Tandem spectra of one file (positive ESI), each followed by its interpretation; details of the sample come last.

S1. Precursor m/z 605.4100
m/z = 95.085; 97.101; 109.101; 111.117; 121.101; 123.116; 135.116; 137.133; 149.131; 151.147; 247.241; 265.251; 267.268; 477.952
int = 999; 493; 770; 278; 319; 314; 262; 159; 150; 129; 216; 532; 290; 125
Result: Fragments with one fitting formula: 151.147 C11H19+, 149.131 C11H17+, 135.116 C10H15+, 123.116 C9H15+, 121.101 C9H13+, 111.117 C8H15+, 109.101 C8H13+, 97.101 C7H13+, 95.085 C7H11+. Tentative formulas, best first: C32H58N2NaO7+ (score 0.08, explains 82%). tR 10.7 min.

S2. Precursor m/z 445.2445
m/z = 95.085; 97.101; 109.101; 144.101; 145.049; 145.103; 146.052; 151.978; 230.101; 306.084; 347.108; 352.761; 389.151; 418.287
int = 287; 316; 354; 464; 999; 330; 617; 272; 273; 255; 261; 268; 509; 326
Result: Fragments with one fitting formula: 109.101 C8H13+, 97.101 C7H13+, 95.085 C7H11+. tR 12.9 min.

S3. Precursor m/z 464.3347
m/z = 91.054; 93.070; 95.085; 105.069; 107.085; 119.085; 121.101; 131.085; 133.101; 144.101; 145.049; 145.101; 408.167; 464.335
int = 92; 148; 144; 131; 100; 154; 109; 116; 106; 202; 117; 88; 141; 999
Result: A weak lead: CAR 20:4;O, C27H45NO5, [M+H]+. tR 10.5 min.
Fragment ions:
m/z 464.335 C27H46NO5+ (precursor)
m/z 145.101 C11H13+
m/z 145.049 C6H9O4+
m/z 144.101 C7H14NO2+
m/z 133.101 C10H13+
m/z 131.085 C10H11+
m/z 121.101 C9H13+
m/z 119.085 C9H11+
m/z 107.085 C8H11+
m/z 105.069 C8H9+
m/z 95.085 C7H11+
m/z 93.070 C7H9+
m/z 91.054 C7H7+

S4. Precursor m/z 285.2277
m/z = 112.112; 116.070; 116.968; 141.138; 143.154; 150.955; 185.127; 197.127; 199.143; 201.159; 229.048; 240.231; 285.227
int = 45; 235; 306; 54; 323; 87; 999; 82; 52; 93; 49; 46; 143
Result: Fragments with one fitting formula: 143.154 C8H19N2+, 141.138 C8H17N2+, 116.070 C5H10NO2+. tR 6.7 min.

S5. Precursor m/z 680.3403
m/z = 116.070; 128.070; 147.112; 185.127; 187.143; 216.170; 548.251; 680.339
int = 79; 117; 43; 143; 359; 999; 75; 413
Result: Fragments with one fitting formula: 128.070 C6H10NO2+, 116.070 C5H10NO2+. tR 7.0 min.

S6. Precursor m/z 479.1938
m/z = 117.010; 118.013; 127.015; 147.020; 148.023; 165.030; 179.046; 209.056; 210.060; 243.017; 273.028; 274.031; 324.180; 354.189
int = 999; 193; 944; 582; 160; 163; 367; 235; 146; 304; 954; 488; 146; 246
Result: Ion C21H37O8P2+, likely [M+H]+ of C21H36O8P2; structure open. tR 13.5 min.
Fragment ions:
m/z 273.028 C7H15O7P2+
m/z 243.017 C6H13O6P2+
m/z 209.056 C7H14O5P+
m/z 179.046 C6H12O4P+
m/z 165.030 C5H10O4P+
m/z 147.020 C5H8O3P+
m/z 127.015 C2H8O4P+
Structure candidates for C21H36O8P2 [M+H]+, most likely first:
COP(=O)(OC)OCC1(CO)COP(Oc2ccc(C(C)(C)C)cc2C(C)(C)C)OC1 (in silico): 0.13
something else: 0.87

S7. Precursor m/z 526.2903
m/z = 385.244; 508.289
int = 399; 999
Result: The ion is C27H45NO7P+. A better scan would help confirm this. Much of the strong signal is not assigned to this ion. tR 13.3 min.

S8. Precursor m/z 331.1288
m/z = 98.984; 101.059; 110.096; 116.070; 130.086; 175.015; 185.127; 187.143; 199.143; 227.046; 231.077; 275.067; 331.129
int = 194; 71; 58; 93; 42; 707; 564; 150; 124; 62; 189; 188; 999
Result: Neutral losses: C4H8 to 275.067. Fragments with one fitting formula: 116.070 C5H10NO2+, 110.096 C7H12N+, 101.059 C5H9O2+. tR 8.2 min.

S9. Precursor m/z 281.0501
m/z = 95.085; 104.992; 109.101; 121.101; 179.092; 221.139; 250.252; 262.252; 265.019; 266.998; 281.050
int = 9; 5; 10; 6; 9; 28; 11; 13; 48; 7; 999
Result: Unassigned. tR 13.7 min.

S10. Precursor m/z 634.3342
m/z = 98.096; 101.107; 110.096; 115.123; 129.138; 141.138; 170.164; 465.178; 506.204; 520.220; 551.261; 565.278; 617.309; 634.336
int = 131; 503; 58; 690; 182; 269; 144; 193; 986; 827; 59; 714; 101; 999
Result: Neutral losses: NH3 to 617.309. Fragments with one fitting formula: 170.164 C9H20N3+, 141.138 C8H17N2+, 129.138 C7H17N2+, 115.123 C6H15N2+, 110.096 C7H12N+, 101.107 C5H13N2+, 98.096 C6H12N+. Tentative formulas, best first: C29H52N3O10S+ (score 0.13, explains 100%). tR 9.0 min.

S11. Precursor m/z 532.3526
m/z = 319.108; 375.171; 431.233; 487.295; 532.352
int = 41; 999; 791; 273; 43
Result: Neutral losses: C2H7N to 487.295. Tentative formulas, best first: C31H51NO4P+ (score 0.39, explains 100%). tR 11.5 min.

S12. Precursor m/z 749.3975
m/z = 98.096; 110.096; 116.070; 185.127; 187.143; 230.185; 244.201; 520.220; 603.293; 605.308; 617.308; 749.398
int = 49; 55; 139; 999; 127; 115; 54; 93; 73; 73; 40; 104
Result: Fragments with one fitting formula: 116.070 C5H10NO2+, 110.096 C7H12N+. tR 7.3 min.

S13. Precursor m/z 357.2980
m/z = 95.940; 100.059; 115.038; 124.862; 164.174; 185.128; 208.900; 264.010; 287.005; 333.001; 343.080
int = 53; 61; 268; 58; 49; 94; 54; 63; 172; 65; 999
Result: Tentative composition C21H41O4+. A better scan would help confirm this. Much of the strong signal is not assigned to this ion. tR 6.9 min.

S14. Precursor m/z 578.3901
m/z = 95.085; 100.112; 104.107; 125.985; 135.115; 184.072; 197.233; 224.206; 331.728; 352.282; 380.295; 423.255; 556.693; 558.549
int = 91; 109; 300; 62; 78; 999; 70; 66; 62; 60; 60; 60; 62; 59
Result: Fragments with one fitting formula: 104.107 C5H14NO+, 100.112 C6H14N+, 95.085 C7H11+. Commonly read as 104.107 (choline), though other structures fit. tR 13.7 min.

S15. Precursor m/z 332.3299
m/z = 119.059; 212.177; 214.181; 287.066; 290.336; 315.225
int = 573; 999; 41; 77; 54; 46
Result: The ion is C23H42N+. A better scan would help confirm this. Much of the strong signal is not assigned to this ion. tR 13.5 min.

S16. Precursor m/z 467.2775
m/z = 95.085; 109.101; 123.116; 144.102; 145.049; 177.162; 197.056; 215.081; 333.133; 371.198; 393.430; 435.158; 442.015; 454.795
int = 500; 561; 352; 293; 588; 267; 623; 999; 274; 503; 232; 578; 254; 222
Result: Fragments with one fitting formula: 144.102 C7H14NO2+, 123.116 C9H15+, 109.101 C8H13+, 95.085 C7H11+. tR 12.5 min.

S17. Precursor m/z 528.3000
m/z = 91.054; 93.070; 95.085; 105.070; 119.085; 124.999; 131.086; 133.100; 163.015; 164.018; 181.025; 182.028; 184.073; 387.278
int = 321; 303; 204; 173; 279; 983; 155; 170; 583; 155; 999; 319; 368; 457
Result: Fragments with one fitting formula: 133.100 C10H13+, 131.086 C10H11+, 119.085 C9H11+, 105.070 C8H9+, 95.085 C7H11+, 93.070 C7H9+, 91.054 C7H7+. Commonly read as 91.054 (benzyl or tropylium), though other structures fit. tR 13.2 min.

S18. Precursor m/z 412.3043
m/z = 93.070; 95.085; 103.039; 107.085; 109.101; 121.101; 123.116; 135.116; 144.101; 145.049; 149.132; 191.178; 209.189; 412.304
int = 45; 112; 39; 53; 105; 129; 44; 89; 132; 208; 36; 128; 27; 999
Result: Tentative composition C23H42NO5+. tR 7.3 min.
Fragment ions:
m/z 412.304 C23H42NO5+ (precursor)
m/z 209.189 C14H25O+
m/z 191.178 C14H23+
m/z 149.132 C11H17+
m/z 145.049 C6H9O4+
m/z 144.101 C7H14NO2+
m/z 135.116 C10H15+
m/z 123.116 C9H15+
m/z 121.101 C9H13+
m/z 109.101 C8H13+
m/z 107.085 C8H11+
m/z 103.039 C4H7O3+
m/z 95.085 C7H11+
m/z 93.070 C7H9+

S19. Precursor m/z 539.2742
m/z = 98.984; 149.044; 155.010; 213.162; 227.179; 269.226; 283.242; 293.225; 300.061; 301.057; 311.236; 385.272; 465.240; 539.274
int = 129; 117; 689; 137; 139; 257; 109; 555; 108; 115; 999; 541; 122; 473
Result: Tentative composition C28H44O8P+. Another ion of the same compound would help confirm this. tR 10.1 min.
Fragment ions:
m/z 539.274 C28H44O8P+ (precursor)
m/z 465.240 C25H38O6P+ (C3H6O2 lost)
m/z 385.272 C25H37O3+
m/z 311.236 C22H31O+
m/z 293.225 C22H29+
m/z 283.242 C21H31+
m/z 269.226 C20H29+
m/z 227.179 C17H23+
m/z 213.162 C16H21+
m/z 155.010 C3H8O5P+
m/z 149.044 C5H9O5+
m/z 98.984 H4O4P+

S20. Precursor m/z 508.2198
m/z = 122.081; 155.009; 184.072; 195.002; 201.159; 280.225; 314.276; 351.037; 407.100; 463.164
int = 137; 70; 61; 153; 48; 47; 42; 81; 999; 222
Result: Neutral losses: C2H7N to 463.164. Fragments with one fitting formula: 122.081 C4H12NO3+. tR 8.2 min.

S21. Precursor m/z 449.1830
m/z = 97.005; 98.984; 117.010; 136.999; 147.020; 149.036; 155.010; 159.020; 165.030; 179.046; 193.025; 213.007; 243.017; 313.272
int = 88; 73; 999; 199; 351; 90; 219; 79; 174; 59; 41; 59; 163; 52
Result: Tentative composition C20H35O7P2+. tR 12.2 min.
Fragment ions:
m/z 243.017 C6H13O6P2+
m/z 213.007 C5H11O5P2+
m/z 179.046 C6H12O4P+
m/z 165.030 C5H10O4P+
m/z 159.020 C6H8O3P+
m/z 149.036 C5H10O3P+
m/z 147.020 C5H8O3P+
m/z 136.999 C3H6O4P+
m/z 98.984 H4O4P+
m/z 97.005 CH6O3P+

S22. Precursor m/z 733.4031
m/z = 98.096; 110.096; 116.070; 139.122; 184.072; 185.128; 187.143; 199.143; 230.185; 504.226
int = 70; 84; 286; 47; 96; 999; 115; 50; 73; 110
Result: Fragments with one fitting formula: 116.070 C5H10NO2+, 110.096 C7H12N+, 98.096 C6H12N+. tR 11.4 min.

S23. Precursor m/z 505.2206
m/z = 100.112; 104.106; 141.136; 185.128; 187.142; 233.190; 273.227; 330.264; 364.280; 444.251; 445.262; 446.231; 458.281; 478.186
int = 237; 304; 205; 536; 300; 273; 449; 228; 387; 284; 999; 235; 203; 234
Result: Fragments with one fitting formula: 104.106 C5H14NO+, 100.112 C6H14N+. Commonly read as 104.106 (choline), though other structures fit. tR 13.8 min.

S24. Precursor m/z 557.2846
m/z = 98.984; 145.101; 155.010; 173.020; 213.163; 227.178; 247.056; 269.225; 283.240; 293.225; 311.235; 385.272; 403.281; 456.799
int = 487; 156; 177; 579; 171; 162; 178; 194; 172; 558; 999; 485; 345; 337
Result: Probably LPG 22:6, C28H45O9P, as [M+H]+. tR 10.1 min.
Fragment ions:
m/z 403.281 C25H39O4+
m/z 385.272 C25H37O3+
m/z 311.235 C22H31O+
m/z 293.225 C22H29+
m/z 283.240 C21H31+
m/z 269.225 C20H29+
m/z 247.056 C6H16O8P+
m/z 227.178 C17H23+
m/z 213.163 C16H21+
m/z 173.020 C3H10O6P+
m/z 155.010 C3H8O5P+
m/z 145.101 C11H13+
m/z 98.984 H4O4P+

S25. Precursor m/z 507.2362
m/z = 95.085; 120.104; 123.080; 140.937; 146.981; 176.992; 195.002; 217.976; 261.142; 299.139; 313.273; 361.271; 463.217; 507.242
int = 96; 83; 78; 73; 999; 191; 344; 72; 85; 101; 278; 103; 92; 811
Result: Fragments with one fitting formula: 123.080 C8H11O+, 95.085 C7H11+. tR 13.0 min.

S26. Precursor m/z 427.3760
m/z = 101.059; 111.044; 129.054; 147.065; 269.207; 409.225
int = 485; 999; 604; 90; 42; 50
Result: Ion C26H51O4+, likely [M+H]+ of C26H50O4; structure open. tR 6.8 min.
Fragment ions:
m/z 147.065 C6H11O4+
m/z 129.054 C6H9O3+
m/z 111.044 C6H7O2+
m/z 101.059 C5H9O2+
Structure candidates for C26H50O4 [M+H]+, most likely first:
bis(8-methylnonyl) hexanedioate, CC(C)CCCCCCCOC(=O)CCCCC(=O)OCCCCCCCC(C)C: 0.21
didecyl hexanedioate, CCCCCCCCCCOC(=O)CCCCC(=O)OCCCCCCCCCC: 0.08
bis(5-methyl-2-propan-2-ylhexyl) hexanedioate, CC(C)CCC(COC(=O)CCCCC(=O)OCC(CCC(C)C)C(C)C)C(C)C: 0.03
something else: 0.68

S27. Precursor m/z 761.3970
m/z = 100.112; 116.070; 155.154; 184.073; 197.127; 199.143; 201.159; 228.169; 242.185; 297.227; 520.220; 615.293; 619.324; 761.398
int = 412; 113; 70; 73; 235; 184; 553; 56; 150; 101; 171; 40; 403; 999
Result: Fragments with one fitting formula: 155.154 C9H19N2+, 116.070 C5H10NO2+, 100.112 C6H14N+. tR 8.1 min.

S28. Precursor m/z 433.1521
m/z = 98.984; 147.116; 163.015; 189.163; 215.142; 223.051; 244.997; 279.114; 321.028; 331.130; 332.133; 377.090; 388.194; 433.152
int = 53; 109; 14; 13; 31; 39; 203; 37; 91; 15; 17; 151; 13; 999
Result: Neutral losses: C4H8 to 377.090. Fragments with one fitting formula: 147.116 C11H15+. tR 7.3 min.

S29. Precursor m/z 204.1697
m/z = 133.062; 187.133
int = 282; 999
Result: The ion is C9H22N3O2+. A better scan would help confirm this. tR 7.7 min.

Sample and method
Sample origin: Mus musculus
Mass spectrometer: LTQ Orbitrap Velos
Preparation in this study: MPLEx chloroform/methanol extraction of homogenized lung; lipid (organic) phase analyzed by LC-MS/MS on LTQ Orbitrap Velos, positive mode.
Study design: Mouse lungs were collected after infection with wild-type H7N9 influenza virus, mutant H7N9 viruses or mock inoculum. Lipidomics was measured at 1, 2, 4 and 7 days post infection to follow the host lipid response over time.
This injection: method: lipidomics LC-MS/MS positive mode, LTQ Orbitrap Velos; material: lung; time: 4 days
Dataset: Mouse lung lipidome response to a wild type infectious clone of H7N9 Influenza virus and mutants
